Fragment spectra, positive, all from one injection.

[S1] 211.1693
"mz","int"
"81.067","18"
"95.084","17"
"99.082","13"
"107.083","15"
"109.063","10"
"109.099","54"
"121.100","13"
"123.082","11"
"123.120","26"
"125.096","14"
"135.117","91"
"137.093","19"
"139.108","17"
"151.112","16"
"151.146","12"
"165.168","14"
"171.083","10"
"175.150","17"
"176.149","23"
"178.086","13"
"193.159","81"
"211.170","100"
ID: Ion formula C13H23O2+; adduct and structure open. A better scan would help confirm this. Retention 206 s.

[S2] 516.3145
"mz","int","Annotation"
"80.053","7",""
"87.042","10",""
"89.058","67",""
"102.066","18",""
"117.091","6","C6H13O2+"
"124.081","13",""
"131.071","5","C6H11O3+"
"133.085","100","C6H13O3+"
"134.087","7",""
"146.093","12",""
"155.099","33",""
"164.105","4",""
"168.105","4",""
"175.096","5","C8H15O4+"
"177.112","78",""
"178.114","7",""
"199.126","33",""
"219.119","3",""
"221.138","27","C10H21O5+"
"243.152","15",""
"265.167","13","C15H23NO3+•"
"309.193","3",""
ID: Ion formula probably C26H46NO9+. A better scan would help confirm this. (p = 0.73). Retention 199 s.

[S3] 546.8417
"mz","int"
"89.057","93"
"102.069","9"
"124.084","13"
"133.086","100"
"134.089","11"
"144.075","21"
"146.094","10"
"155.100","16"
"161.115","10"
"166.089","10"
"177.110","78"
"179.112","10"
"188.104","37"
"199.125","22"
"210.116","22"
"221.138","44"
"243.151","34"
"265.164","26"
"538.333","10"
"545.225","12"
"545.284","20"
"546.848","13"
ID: Low-mass fragments fit 133.086 C6H13O3+. Retention 202 s.

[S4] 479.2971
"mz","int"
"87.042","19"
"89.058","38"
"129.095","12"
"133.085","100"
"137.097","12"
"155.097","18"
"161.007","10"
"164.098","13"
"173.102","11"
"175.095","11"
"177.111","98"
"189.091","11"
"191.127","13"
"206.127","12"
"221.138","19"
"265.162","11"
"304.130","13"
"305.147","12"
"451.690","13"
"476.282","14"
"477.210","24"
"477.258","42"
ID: Low-mass fragments fit 173.102 C6H13N4O2+. Retention 203 s.

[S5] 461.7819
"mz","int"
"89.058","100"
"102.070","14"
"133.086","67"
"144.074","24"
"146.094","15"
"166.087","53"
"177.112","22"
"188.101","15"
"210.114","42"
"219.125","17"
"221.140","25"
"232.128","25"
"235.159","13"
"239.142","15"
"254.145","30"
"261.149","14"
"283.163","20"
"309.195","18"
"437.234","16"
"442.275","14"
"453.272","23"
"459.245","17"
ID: Low-mass fragments fit 166.087 C9H12NO2+, 133.086 C6H13O3+. Retention 206 s.

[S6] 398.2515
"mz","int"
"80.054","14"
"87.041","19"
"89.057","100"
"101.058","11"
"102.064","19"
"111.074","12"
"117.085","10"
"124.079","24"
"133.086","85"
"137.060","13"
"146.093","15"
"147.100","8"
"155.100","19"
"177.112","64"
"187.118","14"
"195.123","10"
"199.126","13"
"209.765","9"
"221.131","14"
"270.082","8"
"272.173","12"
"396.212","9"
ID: Low-mass fragments fit 137.060 C8H9O2+, 133.086 C6H13O3+. Retention 200 s.

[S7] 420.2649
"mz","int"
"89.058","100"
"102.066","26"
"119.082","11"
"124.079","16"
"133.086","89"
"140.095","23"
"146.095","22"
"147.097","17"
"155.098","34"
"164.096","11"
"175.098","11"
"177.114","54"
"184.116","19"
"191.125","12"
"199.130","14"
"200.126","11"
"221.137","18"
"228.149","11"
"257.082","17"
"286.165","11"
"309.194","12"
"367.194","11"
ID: Low-mass fragments fit 133.086 C6H13O3+, 102.066 C3H8N3O+. Retention 203 s.

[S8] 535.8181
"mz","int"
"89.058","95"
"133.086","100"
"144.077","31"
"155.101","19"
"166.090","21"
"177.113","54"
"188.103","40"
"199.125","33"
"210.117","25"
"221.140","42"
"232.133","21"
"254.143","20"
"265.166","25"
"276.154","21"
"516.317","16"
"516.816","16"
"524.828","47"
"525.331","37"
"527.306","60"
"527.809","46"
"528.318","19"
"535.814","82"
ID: Low-mass fragments fit 144.077 C5H10N3O2+, 133.086 C6H13O3+. Retention 200 s.

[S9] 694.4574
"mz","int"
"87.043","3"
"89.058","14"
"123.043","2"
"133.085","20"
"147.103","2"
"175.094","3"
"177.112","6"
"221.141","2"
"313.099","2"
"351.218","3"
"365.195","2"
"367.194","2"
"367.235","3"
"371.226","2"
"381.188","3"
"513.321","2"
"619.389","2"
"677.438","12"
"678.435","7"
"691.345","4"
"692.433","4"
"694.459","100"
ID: Ion formula probably C31H68NO15+. Retention 201 s.

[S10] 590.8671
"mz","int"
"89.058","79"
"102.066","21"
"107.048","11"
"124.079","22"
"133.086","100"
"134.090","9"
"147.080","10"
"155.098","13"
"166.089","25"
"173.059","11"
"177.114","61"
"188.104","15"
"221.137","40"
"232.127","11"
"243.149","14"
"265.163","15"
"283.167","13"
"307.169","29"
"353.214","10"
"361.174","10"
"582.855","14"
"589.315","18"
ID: Low-mass fragments fit 133.086 C6H13O3+, 102.066 C3H8N3O+. Retention 206 s.

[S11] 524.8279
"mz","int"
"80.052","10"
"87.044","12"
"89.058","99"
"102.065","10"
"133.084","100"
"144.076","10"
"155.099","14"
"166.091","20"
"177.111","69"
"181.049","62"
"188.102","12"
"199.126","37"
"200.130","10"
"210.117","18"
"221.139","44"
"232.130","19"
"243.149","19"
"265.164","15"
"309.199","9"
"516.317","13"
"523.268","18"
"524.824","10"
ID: Low-mass fragments fit 87.044 C4H7O2+. Retention 199 s.

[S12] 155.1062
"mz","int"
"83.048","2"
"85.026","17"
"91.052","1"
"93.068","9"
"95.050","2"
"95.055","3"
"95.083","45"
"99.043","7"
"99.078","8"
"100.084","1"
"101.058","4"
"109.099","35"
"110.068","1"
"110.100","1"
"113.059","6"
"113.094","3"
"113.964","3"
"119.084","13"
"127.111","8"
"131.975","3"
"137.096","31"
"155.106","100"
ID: Ion formula probably C9H15O2+. A better scan would help confirm this. Retention 203 s.

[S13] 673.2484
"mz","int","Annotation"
"89.059","3",""
"133.084","8",""
"137.055","5",""
"151.038","41","C8H7O3+"
"152.042","6",""
"167.066","3",""
"169.050","7","C8H9O4+"
"181.048","100","C9H9O4+"
"182.052","11",""
"199.060","5","C9H11O5+"
"311.122","3",""
"313.092","19","C14H17O8+"
"325.094","5",""
"327.161","4",""
"331.153","8","C19H23O5+"
"333.156","3",""
"343.102","27","C15H19O9+"
"345.170","4",""
"347.182","3",""
"669.371","9",""
"670.370","15",""
"671.369","6",""
ID: Ion C34H41O14+, likely [M+H]+ of C34H40O14; structure open. (p = 0.89). Retention 201 s.

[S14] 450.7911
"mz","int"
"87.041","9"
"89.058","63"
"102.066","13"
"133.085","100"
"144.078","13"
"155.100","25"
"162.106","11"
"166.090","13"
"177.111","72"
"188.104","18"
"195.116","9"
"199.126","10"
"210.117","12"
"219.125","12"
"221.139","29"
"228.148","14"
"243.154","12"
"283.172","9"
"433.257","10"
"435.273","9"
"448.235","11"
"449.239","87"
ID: Low-mass fragments fit 102.066 C3H8N3O+. Retention 205 s.

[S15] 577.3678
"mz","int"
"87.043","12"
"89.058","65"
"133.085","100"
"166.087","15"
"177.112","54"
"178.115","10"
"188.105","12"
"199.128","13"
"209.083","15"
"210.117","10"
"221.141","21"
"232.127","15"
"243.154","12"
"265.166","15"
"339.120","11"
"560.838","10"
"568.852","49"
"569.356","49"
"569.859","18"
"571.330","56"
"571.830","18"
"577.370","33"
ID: Low-mass fragments fit 87.043 C4H7O2+. Retention 204 s.
